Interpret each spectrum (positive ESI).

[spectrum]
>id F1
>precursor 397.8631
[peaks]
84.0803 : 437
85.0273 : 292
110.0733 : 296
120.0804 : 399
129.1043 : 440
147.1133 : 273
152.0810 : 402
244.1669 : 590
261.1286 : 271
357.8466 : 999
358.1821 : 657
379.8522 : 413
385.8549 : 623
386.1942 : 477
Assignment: Losses from the precursor: H2O to 379.8522. Small ions: 84.0803 C5H10N+. Formula: undetermined. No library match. Elutes at 1.5 min.

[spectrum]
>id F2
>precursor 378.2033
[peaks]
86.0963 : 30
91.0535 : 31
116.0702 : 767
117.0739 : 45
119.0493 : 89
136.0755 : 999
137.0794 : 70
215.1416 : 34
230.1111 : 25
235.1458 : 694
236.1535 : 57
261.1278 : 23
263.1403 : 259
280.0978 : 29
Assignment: Likely Tyr-Val-Pro, CC(C)C(NC(=O)C(N)Cc1ccc(O)cc1)C(=O)N1CCCC1C(=O)O or a close isomer (C19H27N3O5, [M+H]+). Class: Carboxylic acids and derivatives. Elutes at 1.5 min.
Possible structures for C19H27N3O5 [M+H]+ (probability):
Tyr-Val-Pro, CC(C)C(NC(=O)C(N)Cc1ccc(O)cc1)C(=O)N1CCCC1C(=O)O 0.70
Val-Tyr-Pro, CC(C)C(N)C(=O)NC(Cc1ccc(O)cc1)C(=O)N1CCCC1C(=O)O 0.12
other 0.18
Assigned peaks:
116.0702: C5H10NO2+
119.0493: C8H7O+
136.0755: C8H10NO+
263.1403: C14H19N2O3+

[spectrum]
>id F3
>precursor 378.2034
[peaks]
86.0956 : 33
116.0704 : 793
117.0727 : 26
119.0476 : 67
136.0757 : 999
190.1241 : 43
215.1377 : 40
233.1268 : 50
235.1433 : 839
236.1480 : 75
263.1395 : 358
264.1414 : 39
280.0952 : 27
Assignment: [M+H]+ of C19H27N3O5; a weak lead is Tyr-Val-Pro, CC(C)C(NC(=O)C(N)Cc1ccc(O)cc1)C(=O)N1CCCC1C(=O)O or something close to it. Class: Carboxylic acids and derivatives. Elutes at 1.5 min.
Possible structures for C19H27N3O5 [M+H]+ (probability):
Val-Tyr-Pro, CC(C)C(N)C(=O)NC(Cc1ccc(O)cc1)C(=O)N1CCCC1C(=O)O 0.27
Tyr-Val-Pro, CC(C)C(NC(=O)C(N)Cc1ccc(O)cc1)C(=O)N1CCCC1C(=O)O 0.20
other 0.53
Assigned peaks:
116.0704: C5H10NO2+
136.0757: C8H10NO+
190.1241: C12H16NO+
233.1268: C13H17N2O2+
235.1433: C13H19N2O2+
263.1395: C14H19N2O3+

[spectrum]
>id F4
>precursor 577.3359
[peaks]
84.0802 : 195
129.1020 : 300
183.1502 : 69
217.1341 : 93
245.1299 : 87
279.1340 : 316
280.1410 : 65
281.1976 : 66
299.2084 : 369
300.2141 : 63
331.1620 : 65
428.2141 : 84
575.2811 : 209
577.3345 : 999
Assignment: C28H45N6O7+; most likely C28H44N6O7 as [M+H]+. No structure assigned. Elutes at 1.5 min.
Assigned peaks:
84.0802: C5H10N+
129.1020: C6H13N2O+
183.1502: C10H19N2O+
217.1341: C13H17N2O+
299.2084: C14H27N4O3+
577.3345: precursor

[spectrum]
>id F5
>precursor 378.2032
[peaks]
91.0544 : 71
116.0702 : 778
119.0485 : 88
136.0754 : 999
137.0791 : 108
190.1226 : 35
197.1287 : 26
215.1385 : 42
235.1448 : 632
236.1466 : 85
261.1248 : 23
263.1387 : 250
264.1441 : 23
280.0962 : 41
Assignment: [M+H]+ of C19H27N3O5; a weak lead is Tyr-Val-Pro, CC(C)C(NC(=O)C(N)Cc1ccc(O)cc1)C(=O)N1CCCC1C(=O)O or something close to it. Class: Carboxylic acids and derivatives. Elutes at 1.5 min.
Possible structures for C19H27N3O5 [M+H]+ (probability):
Val-Tyr-Pro, CC(C)C(N)C(=O)NC(Cc1ccc(O)cc1)C(=O)N1CCCC1C(=O)O 0.27
Tyr-Val-Pro, CC(C)C(NC(=O)C(N)Cc1ccc(O)cc1)C(=O)N1CCCC1C(=O)O 0.20
other 0.53
Assigned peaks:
91.0544: C7H7+
116.0702: C5H10NO2+
119.0485: C8H7O+
136.0754: C8H10NO+
215.1385: C10H19N2O3+
235.1448: C13H19N2O2+
263.1387: C14H19N2O3+

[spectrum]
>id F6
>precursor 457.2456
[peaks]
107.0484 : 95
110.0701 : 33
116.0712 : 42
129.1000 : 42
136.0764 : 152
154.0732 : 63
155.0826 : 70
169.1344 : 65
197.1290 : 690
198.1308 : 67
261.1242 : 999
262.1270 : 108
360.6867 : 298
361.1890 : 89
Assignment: [M+H]+ of C24H32N4O5; a weak lead is Mabetailiamide, CC(C)C1NC(=O)C2CCCN2C(=O)C(Cc2ccc(O)cc2)NC(=O)C2CCCN2C1=O or something close to it. Class: Carboxylic acids and derivatives. Elutes at 1.5 min.
Possible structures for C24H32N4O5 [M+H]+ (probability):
Mabetailiamide, CC(C)C1NC(=O)C2CCCN2C(=O)C(Cc2ccc(O)cc2)NC(=O)C2CCCN2C1=O 0.57
other 0.43
Assigned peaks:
107.0484: C7H7O+
116.0712: C5H10NO2+
136.0764: C8H10NO+
155.0826: C7H11N2O2+
169.1344: C9H17N2O+
197.1290: C10H17N2O2+
261.1242: C14H17N2O3+

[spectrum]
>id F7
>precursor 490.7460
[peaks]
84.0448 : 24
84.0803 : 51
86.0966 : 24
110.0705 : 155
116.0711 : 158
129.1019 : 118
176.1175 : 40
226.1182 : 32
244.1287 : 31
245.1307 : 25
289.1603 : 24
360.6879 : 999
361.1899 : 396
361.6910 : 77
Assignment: Small ions: 116.0711 C5H10NO2+, 84.0803 C5H10N+. Formula: undetermined. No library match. Elutes at 1.5 min.

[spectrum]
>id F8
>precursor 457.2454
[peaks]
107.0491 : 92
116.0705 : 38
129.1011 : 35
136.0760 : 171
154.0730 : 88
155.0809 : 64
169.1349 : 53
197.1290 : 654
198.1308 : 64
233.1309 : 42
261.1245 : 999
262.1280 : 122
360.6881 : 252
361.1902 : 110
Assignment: [M+H]+ of C24H32N4O5; a weak lead is Mabetailiamide, CC(C)C1NC(=O)C2CCCN2C(=O)C(Cc2ccc(O)cc2)NC(=O)C2CCCN2C1=O or something close to it. Class: Carboxylic acids and derivatives. Elutes at 1.6 min.
Possible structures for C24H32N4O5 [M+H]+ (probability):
Mabetailiamide, CC(C)C1NC(=O)C2CCCN2C(=O)C(Cc2ccc(O)cc2)NC(=O)C2CCCN2C1=O 0.55
other 0.45
Assigned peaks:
107.0491: C7H7O+
136.0760: C8H10NO+
155.0809: C7H11N2O2+
169.1349: C9H17N2O+
197.1290: C10H17N2O2+
233.1309: C18H17+

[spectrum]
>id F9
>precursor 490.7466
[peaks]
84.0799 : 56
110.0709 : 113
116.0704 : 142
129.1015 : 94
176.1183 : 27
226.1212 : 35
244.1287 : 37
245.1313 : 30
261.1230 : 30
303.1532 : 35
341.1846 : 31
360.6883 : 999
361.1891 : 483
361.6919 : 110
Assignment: Small ions: 116.0704 C5H10NO2+, 84.0799 C5H10N+. Formula: undetermined. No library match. Elutes at 1.6 min.

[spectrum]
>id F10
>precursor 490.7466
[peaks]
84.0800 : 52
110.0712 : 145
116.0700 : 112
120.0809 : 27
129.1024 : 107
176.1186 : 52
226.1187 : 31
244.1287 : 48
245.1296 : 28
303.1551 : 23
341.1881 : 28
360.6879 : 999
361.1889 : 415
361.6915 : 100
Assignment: Small ions: 116.0700 C5H10NO2+, 84.0800 C5H10N+. Formula: undetermined. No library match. Elutes at 1.6 min.

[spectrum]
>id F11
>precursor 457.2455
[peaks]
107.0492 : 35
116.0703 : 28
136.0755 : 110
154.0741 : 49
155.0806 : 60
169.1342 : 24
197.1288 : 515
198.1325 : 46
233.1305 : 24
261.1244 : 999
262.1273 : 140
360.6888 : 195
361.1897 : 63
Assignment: [M+H]+ of C24H32N4O5; a weak lead is Mabetailiamide, CC(C)C1NC(=O)C2CCCN2C(=O)C(Cc2ccc(O)cc2)NC(=O)C2CCCN2C1=O or something close to it. Class: Carboxylic acids and derivatives. Elutes at 1.6 min.
Possible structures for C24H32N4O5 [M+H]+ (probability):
Mabetailiamide, CC(C)C1NC(=O)C2CCCN2C(=O)C(Cc2ccc(O)cc2)NC(=O)C2CCCN2C1=O 0.59
other 0.41
Assigned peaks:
136.0755: C8H10NO+
155.0806: C7H11N2O2+
197.1288: C10H17N2O2+
261.1244: C14H17N2O3+

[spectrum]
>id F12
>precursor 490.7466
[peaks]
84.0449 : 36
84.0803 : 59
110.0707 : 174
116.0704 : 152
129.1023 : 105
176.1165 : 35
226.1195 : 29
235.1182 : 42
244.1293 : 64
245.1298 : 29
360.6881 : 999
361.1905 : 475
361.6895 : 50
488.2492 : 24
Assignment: Small ions: 116.0704 C5H10NO2+, 84.0803 C5H10N+. Formula: undetermined. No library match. Elutes at 1.6 min.

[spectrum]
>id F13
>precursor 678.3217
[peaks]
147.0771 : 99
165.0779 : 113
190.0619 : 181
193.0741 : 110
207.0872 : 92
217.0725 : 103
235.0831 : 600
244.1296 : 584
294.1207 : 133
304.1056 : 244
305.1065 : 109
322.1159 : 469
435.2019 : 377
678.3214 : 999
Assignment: Best ion formula, uncertain: C29H44N9O10+. Elutes at 1.6 min.
Assigned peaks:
147.0771: C5H11N2O3+
165.0779: C7H9N4O+
190.0619: C9H8N3O2+
193.0741: C13H9N2+
678.3214: precursor

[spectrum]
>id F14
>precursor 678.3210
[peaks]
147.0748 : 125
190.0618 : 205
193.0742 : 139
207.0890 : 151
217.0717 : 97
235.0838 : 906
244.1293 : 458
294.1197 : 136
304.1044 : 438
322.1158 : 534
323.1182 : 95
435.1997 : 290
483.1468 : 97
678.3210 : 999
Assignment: Best ion formula, uncertain: C29H44N9O10+. Elutes at 1.6 min.
Assigned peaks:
190.0618: C9H8N3O2+
193.0742: C13H9N2+
483.1468: C18H23N6O10+
678.3210: precursor

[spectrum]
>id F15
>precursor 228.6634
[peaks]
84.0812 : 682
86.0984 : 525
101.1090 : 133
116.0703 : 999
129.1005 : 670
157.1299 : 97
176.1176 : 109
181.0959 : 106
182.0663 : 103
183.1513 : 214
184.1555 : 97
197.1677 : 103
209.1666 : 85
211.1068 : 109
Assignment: Formula: undetermined. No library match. Elutes at 1.6 min.

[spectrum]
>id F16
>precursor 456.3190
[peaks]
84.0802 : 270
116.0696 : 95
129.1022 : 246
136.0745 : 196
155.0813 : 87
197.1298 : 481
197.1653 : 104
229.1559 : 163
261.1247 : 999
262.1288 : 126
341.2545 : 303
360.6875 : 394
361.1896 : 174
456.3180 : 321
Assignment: C22H42N5O5+; most likely C22H41N5O5 as [M+H]+. No structure assigned. Elutes at 1.6 min.
Assigned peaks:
84.0802: C5H10N+
116.0696: C5H10NO2+
129.1022: C6H13N2O+
136.0745: C8H10NO+
155.0813: C7H11N2O2+
197.1298: C10H17N2O2+
197.1653: C11H21N2O+
229.1559: C11H21N2O3+
341.2545: C17H33N4O3+
456.3180: precursor

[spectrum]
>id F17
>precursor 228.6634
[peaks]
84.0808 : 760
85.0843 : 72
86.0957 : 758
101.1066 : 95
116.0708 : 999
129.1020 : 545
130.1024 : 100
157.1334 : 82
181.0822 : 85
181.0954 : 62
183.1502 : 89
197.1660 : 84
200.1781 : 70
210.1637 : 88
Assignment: Formula: undetermined. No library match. Elutes at 1.6 min.

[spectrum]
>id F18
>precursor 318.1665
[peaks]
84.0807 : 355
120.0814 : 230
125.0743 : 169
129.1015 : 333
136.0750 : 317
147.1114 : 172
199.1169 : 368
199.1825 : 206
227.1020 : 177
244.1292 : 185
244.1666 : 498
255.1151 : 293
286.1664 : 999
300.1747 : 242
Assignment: Best ion formula, uncertain: C13H24N3O6+. This spectrum alone may not be enough to confirm it. Elutes at 1.7 min.
Possible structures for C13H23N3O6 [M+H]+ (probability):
CC(N)C(=O)NC(CCC(=O)NC(C(=O)O)C(C)C)C(=O)O (in silico) 0.13
Ala-Glu-Val, CC(N)C(=O)NC(CCC(=O)O)C(=O)NC(C(=O)O)C(C)C 0.03
other 0.84
Assigned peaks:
84.0807: C5H10N+
120.0814: C8H10N+
129.1015: C6H13N2O+
136.0750: C8H10NO+
147.1114: C6H15N2O2+
227.1020: C10H15N2O4+ (C3H9NO2 lost)
244.1292: C10H18N3O4+ (C3H6O2 lost)
244.1666: C11H22N3O3+ (C2H2O3 lost)

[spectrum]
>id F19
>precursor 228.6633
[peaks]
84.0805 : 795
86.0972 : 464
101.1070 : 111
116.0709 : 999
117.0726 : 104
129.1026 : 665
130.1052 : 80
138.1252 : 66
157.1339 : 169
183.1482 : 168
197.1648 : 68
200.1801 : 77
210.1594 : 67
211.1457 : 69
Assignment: Formula: undetermined. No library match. Elutes at 1.7 min.

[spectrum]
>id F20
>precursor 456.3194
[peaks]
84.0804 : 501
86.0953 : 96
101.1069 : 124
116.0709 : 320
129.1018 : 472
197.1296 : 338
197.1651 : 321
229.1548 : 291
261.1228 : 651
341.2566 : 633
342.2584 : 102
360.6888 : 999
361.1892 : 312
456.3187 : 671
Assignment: C22H42N5O5+; most likely C22H41N5O5 as [M+H]+. No structure assigned. Elutes at 1.7 min.
Assigned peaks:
84.0804: C5H10N+
86.0953: C5H12N+
101.1069: C5H13N2+
116.0709: C5H10NO2+
129.1018: C6H13N2O+
197.1296: C10H17N2O2+
197.1651: C11H21N2O+
229.1548: C11H21N2O3+
341.2566: C17H33N4O3+
456.3187: precursor

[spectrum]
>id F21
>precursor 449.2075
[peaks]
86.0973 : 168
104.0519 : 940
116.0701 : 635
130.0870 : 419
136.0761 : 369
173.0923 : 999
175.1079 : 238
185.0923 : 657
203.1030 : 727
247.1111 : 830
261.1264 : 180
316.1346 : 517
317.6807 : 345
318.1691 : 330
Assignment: [M+H]+ of C18H32N4O7S; a weak lead is CSCCC(NC(=O)C(NC(=O)C(N)C(C)O)C(C)O)C(=O)N1CCCC1C(=O)O or something close to it. This scan alone may not settle the call. Elutes at 1.7 min.
Possible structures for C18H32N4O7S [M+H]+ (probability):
CSCCC(NC(=O)C(NC(=O)C(N)C(C)O)C(C)O)C(=O)N1CCCC1C(=O)O 0.21
other 0.79
Assigned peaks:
86.0973: C5H12N+
104.0519: C4H10NS+
116.0701: C5H10NO2+
130.0870: C6H12NO2+
136.0761: C8H10NO+
173.0923: C7H13N2O3+
175.1079: C7H15N2O3+
185.0923: C8H13N2O3+
203.1030: C8H15N2O4+
247.1111: C10H19N2O3S+
261.1264: C11H21N2O3S+

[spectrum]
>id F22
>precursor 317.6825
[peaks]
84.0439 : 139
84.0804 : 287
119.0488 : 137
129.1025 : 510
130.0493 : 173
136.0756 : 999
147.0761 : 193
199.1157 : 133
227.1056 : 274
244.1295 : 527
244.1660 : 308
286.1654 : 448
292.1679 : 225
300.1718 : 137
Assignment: Small ions: 84.0804 C5H10N+. Formula: undetermined. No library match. Elutes at 1.7 min.

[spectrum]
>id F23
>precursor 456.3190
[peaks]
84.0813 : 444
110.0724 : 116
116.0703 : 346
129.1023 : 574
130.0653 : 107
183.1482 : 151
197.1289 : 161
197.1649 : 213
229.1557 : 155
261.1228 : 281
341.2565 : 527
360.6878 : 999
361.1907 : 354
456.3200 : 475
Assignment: C22H42N5O5+; most likely C22H41N5O5 as [M+H]+. No structure assigned. Elutes at 1.7 min.
Assigned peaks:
84.0813: C5H10N+
116.0703: C5H10NO2+
129.1023: C6H13N2O+
130.0653: C9H8N+
183.1482: C10H19N2O+
197.1289: C10H17N2O2+
197.1649: C11H21N2O+
229.1557: C11H21N2O3+
341.2565: C17H33N4O3+
456.3200: precursor

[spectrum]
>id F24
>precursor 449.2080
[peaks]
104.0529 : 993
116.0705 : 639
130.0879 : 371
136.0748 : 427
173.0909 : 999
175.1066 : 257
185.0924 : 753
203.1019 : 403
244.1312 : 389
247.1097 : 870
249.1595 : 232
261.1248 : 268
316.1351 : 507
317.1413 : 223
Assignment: [M+H]+ of C18H32N4O7S; a weak lead is CSCCC(NC(=O)C(NC(=O)C(N)C(C)O)C(C)O)C(=O)N1CCCC1C(=O)O or something close to it. Class: Carboxylic acids and derivatives. Elutes at 1.7 min.
Possible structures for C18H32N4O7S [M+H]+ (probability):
CSCCC(NC(=O)C(NC(=O)C(N)C(C)O)C(C)O)C(=O)N1CCCC1C(=O)O 0.26
other 0.74
Assigned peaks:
104.0529: C4H10NS+
116.0705: C5H10NO2+
136.0748: C8H10NO+
173.0909: C7H13N2O3+
175.1066: C7H15N2O3+
185.0924: C8H13N2O3+
203.1019: C8H15N2O4+
247.1097: C10H19N2O3S+
249.1595: C14H21N2O2+
261.1248: C11H21N2O3S+

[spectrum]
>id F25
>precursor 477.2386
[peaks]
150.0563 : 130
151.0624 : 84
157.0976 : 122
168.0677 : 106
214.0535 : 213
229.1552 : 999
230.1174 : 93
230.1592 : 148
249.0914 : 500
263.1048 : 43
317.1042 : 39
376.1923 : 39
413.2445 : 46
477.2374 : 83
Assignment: C20H37N4O7S+; most likely C20H36N4O7S as [M+H]+. No structure assigned. Class: Polypeptides. Elutes at 1.7 min.
Possible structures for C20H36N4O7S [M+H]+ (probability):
CCC(C)C(NC(=O)C1CCCN1C(=O)C(CCS(C)=O)NC(=O)C(N)C(C)O)C(=O)O (in silico) 0.08
CC(C)CC(NC(=O)C1CCCN1C(=O)C(CCS(C)=O)NC(=O)C(N)C(C)O)C(=O)O (in silico) 0.03
other 0.89
Assigned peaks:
150.0563: C8H8NO2+
151.0624: C6H7N4O+
157.0976: C7H13N2O2+
168.0677: C5H14NO3S+
214.0535: C9H12NO3S+
229.1552: C11H21N2O3+
230.1174: C14H16NO2+
263.1048: C10H19N2O4S+
477.2374: precursor

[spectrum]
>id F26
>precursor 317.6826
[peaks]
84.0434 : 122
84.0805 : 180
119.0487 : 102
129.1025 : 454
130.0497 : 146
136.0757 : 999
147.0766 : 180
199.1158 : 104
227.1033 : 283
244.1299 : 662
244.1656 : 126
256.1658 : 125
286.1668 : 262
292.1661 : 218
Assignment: Small ions: 84.0805 C5H10N+. Formula: undetermined. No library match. Elutes at 1.7 min.

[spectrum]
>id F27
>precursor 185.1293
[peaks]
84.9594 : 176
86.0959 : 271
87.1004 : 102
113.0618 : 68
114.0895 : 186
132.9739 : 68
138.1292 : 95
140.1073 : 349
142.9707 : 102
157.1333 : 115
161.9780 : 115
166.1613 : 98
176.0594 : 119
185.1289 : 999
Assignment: Best ion formula, uncertain: C9H17N2O2+. Elutes at 1.7 min.

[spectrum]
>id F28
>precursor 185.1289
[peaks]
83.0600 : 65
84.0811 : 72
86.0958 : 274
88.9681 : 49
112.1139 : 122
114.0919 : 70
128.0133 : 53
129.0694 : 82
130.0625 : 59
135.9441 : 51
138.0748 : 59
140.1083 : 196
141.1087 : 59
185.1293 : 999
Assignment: C9H17N2O2+; most likely C9H16N2O2 as [M+H]+. No structure assigned. Elutes at 1.7 min.
Possible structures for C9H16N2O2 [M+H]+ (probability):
3-methyl-6-(2-methylpropyl)piperazine-2,5-dione, CC(C)CC1NC(=O)C(C)NC1=O 0.12
3-[(2S)-Butan-2-yl]-6-methylpiperazine-2,5-dione, CCC(C)C1NC(=O)C(C)NC1=O 0.05
other 0.83
Assigned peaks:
83.0600: C4H7N2+
84.0811: C5H10N+
86.0958: C5H12N+ (C4H5NO2 lost)
114.0919: C6H12NO+ (C3H5NO lost)
140.1083: C8H14NO+ (CH3NO lost)
185.1293: precursor

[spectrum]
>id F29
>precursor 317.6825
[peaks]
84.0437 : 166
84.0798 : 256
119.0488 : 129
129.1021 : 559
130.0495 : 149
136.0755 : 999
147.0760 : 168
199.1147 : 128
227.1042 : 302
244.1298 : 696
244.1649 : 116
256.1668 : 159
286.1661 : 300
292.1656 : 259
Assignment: Small ions: 84.0798 C5H10N+. Formula: undetermined. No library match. Elutes at 1.7 min.

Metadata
Instrument: maXis 4G
Run type: blank
Project: AMG Bloom Attack
